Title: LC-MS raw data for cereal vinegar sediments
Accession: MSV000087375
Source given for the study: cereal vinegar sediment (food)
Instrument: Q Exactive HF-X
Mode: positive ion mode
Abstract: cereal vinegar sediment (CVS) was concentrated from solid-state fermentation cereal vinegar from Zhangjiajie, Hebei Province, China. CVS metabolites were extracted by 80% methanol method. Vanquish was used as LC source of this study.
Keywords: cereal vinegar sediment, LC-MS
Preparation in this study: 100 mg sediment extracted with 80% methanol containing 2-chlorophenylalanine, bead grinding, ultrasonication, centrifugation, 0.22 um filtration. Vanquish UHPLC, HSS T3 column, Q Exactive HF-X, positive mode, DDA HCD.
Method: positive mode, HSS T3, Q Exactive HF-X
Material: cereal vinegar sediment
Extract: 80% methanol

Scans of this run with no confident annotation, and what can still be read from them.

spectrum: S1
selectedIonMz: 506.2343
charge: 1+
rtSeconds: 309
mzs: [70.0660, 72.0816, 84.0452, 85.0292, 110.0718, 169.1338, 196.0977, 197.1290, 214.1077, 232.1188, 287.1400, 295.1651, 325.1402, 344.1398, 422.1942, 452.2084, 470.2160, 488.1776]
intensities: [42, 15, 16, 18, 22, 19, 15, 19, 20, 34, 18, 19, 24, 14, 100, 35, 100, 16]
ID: Precursor loses 2 H2O to 470.2160. Low-mass fragments fit 110.0718 C5H8N3+, 85.0292 C4H5O2+, 84.0452 C4H6NO+, 72.0816 C4H10N+, 70.0660 C4H8N+. Possible markers: 110.0718 (histidine immonium), 84.0452 (glutamate or glutamine fragment), 70.0660 (proline immonium).

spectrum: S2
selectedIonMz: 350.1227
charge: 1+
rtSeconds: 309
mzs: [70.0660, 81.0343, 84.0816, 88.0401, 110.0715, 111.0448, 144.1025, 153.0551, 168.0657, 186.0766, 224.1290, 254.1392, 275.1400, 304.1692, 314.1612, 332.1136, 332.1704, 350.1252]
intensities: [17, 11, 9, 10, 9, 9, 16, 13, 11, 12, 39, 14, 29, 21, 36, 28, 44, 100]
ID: Precursor loses H2O to 332.1136. Low-mass fragments fit 153.0551 C8H9O3+, 144.1025 C7H14NO2+, 111.0448 C6H7O2+, 110.0715 C5H8N3+, 88.0401 C3H6NO2+, 84.0816 C5H10N+, 81.0343 C5H5O+, 70.0660 C4H8N+. Possible markers: 110.0715 (histidine immonium), 84.0816 (lysine or pipecolate immonium), 70.0660 (proline immonium).

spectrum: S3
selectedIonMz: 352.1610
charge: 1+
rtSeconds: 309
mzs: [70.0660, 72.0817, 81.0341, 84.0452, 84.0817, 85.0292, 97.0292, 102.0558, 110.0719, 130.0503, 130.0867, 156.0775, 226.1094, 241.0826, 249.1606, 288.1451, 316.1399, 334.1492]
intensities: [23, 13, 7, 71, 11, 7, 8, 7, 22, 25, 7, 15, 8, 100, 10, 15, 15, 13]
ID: Candidate ion formulas, none certain: C15H22N5O5+, score 0.77. The first would be C15H21N5O5 as [M+H]+. Under C15H22N5O5+: fragment formulas: 249.1606 C14H21N2O2+, 241.0826 C10H13N2O5+, 226.1094 C12H12N5+, 156.0775 C6H10N3O2+, 130.0867 C6H12NO2+, 130.0503 C5H8NO3+, 110.0719 C5H8N3+, 102.0558 C4H8NO2+, 97.0292 C5H5O2+, 85.0292 C4H5O2+, 84.0817 C5H10N+, 84.0452 C4H6NO+, 81.0341 C5H5O+, 72.0817 C4H10N+, 70.0660 C4H8N+.

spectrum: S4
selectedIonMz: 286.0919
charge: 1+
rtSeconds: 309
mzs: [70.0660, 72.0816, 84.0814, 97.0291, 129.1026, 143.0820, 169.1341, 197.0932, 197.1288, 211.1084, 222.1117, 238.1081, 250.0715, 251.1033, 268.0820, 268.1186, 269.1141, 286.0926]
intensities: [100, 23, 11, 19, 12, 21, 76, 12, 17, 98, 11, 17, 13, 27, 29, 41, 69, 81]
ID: Precursor loses H2O to 268.0820, 2 H2O to 250.0715. Low-mass fragments fit 143.0820 C6H11N2O2+, 97.0291 C5H5O2+, 84.0814 C5H10N+, 72.0816 C4H10N+, 70.0660 C4H8N+. Possible markers: 70.0660 (proline immonium).

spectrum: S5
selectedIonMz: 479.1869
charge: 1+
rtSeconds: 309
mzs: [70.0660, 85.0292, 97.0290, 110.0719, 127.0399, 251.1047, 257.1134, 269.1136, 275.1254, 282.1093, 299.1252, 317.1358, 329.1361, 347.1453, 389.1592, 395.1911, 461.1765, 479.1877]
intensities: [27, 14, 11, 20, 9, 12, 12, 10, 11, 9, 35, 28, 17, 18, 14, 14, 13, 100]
label: ["C4H8N+", "C4H5O2+", "C5H5O2+", null, "C6H7O3+", "C12H15N2O4+", "C11H17N2O5+", "C12H17N2O5+", "C11H19N2O6+", null, "C13H19N2O6+", "C13H21N2O7+", "C14H21N2O7+", "C14H23N2O8+", null, null, null, "C19H31N2O12+ (precursor)"]
ID: Ion formula probably C19H31N2O12+. Estimated probability 0.56.

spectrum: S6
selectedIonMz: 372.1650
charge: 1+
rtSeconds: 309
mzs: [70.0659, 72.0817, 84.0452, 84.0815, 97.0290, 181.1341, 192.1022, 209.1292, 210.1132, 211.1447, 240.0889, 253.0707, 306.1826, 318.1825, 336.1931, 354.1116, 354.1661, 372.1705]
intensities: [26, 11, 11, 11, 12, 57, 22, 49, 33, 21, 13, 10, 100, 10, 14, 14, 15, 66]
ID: Precursor loses C6H10O5 to 210.1132, C6H12O6 to 192.1022. Low-mass fragments fit 97.0290 C5H5O2+, 84.0815 C5H10N+, 84.0452 C4H6NO+, 72.0817 C4H10N+, 70.0659 C4H8N+. Possible markers: 70.0659 (proline immonium).

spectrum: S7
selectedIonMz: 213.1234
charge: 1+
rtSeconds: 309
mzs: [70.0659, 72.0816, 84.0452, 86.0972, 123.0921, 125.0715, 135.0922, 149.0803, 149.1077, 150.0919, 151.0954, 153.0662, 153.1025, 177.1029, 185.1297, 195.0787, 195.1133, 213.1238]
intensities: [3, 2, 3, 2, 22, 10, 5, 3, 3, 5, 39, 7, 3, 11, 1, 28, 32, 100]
label: ["C4H8N+", "C4H10N+", "C4H6NO+", "C5H12N+", "C7H11N2+", "C6H9N2O+", "C8H11N2+", null, "C9H13N2+", "C9H12NO+", null, "C7H9N2O2+", null, "C10H13N2O+", null, null, "C10H15N2O2+", "C10H17N2O3+ (precursor)"]
ID: Composition C10H17N2O3+; not identified further. May be an in-source fragment. Estimated probability 0.99.

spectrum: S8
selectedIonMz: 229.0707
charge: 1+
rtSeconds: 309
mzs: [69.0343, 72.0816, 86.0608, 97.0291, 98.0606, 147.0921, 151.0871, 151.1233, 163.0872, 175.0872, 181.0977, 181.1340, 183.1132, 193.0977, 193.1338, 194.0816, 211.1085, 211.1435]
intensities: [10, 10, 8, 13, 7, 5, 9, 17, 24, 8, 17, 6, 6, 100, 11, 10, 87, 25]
label: ["C4H5O+", "C4H10N+", "C4H8NO+", "C5H5O2+", "C5H8NO+", "C9H11N2+", "C8H11N2O+", null, "C9H11N2O+", "C10H11N2O+", "C9H13N2O2+", null, null, "C10H13N2O2+", null, null, null, null]
ID: Likely formula C10H13ClN2O2 ([M+H]+, ion C10H14ClN2O2+). Estimated probability 0.79.

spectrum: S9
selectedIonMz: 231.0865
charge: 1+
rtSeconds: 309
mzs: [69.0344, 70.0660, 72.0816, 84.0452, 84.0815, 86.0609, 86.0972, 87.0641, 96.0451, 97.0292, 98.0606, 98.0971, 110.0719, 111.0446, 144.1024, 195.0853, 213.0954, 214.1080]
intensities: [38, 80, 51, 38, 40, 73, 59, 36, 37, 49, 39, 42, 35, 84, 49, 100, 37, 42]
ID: Precursor loses C6H10O5 to 69.0344. Low-mass fragments fit 111.0446 C6H7O2+, 110.0719 C5H8N3+, 98.0606 C5H8NO+, 97.0292 C5H5O2+, 96.0451 C5H6NO+, 86.0609 C4H8NO+, 84.0815 C5H10N+, 84.0452 C4H6NO+, 72.0816 C4H10N+, 70.0660 C4H8N+, 69.0344 C4H5O+. Possible markers: 110.0719 (histidine immonium), 84.0815 (lysine or pipecolate immonium), 84.0452 (glutamate or glutamine fragment).

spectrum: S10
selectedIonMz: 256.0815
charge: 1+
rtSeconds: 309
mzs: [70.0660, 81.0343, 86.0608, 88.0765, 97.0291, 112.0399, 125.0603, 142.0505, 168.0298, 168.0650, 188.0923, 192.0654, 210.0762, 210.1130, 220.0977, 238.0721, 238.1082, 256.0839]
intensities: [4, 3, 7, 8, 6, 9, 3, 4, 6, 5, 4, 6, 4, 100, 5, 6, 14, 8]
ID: Composition C11H14NO6+; not identified further. Much of the strong signal is not assigned to this ion.

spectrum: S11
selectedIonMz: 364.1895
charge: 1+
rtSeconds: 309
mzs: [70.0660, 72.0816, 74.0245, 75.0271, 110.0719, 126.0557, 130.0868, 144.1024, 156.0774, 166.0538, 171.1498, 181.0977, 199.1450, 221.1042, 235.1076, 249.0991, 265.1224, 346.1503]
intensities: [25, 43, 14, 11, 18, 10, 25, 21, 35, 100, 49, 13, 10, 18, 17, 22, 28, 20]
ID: Ion formula probably C15H28N3O7+. The selected precursor is its M+2 isotope peak. Estimated probability 0.53.

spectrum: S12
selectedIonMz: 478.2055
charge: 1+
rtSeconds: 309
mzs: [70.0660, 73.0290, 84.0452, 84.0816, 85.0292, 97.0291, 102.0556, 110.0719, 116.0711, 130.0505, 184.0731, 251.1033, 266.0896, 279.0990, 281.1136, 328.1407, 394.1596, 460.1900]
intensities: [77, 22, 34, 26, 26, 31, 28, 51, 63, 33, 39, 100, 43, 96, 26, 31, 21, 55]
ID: Low-mass fragments fit 130.0505 C5H8NO3+, 116.0711 C5H10NO2+, 110.0719 C5H8N3+, 102.0556 C4H8NO2+, 97.0291 C5H5O2+, 85.0292 C4H5O2+, 84.0816 C5H10N+, 84.0452 C4H6NO+, 73.0290 C3H5O2+, 70.0660 C4H8N+. Possible markers: 110.0719 (histidine immonium), 84.0816 (lysine or pipecolate immonium), 84.0452 (glutamate or glutamine fragment).

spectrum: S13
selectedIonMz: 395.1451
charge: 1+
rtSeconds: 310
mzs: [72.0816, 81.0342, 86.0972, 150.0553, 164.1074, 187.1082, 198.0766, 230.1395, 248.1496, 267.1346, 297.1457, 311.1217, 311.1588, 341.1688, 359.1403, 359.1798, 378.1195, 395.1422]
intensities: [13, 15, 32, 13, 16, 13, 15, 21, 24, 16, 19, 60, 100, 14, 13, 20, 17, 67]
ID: Precursor loses NH3 to 378.1195. Low-mass fragments fit 164.1074 C10H14NO+, 86.0972 C5H12N+, 81.0342 C5H5O+, 72.0816 C4H10N+. Possible markers: 86.0972 (leucine or isoleucine immonium).

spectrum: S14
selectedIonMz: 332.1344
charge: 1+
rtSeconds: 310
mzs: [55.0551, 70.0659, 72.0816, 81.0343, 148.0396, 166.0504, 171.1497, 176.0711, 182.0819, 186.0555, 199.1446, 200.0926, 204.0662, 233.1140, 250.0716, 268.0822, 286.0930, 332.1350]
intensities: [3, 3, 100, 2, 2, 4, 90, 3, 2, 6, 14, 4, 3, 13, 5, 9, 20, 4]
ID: Precursor loses C2H6O to 286.0930. Low-mass fragments fit 72.0816 C4H10N+.

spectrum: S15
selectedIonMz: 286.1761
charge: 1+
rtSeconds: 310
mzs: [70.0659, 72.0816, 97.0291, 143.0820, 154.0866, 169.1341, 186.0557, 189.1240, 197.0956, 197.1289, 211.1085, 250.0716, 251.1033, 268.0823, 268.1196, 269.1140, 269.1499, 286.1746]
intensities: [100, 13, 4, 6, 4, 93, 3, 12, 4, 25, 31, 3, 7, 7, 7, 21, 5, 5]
label: ["C4H8N+", "C4H10N+", "C5H5O2+", "C6H11N2O2+", "C8H12NO2+", "C9H17N2O+", null, "C8H17N2O3+", null, "C10H17N2O2+", "C10H15N2O3+", null, null, null, null, null, "C13H21N2O4+", "C13H24N3O4+ (precursor)"]
ID: Tentatively Pro-Val-Ala, CC(NC(=O)C(NC(=O)C1CCCN1)C(C)C)C(=O)O or a related isomer (C13H23N3O4, [M+H]+). Class: Carboxylic acids and derivatives. Estimated probability 0.50.
Structure candidates for C13H23N3O4 [M+H]+, most likely first: 16% Pro-Val-Ala, CC(NC(=O)C(NC(=O)C1CCCN1)C(C)C)C(=O)O | 84% other
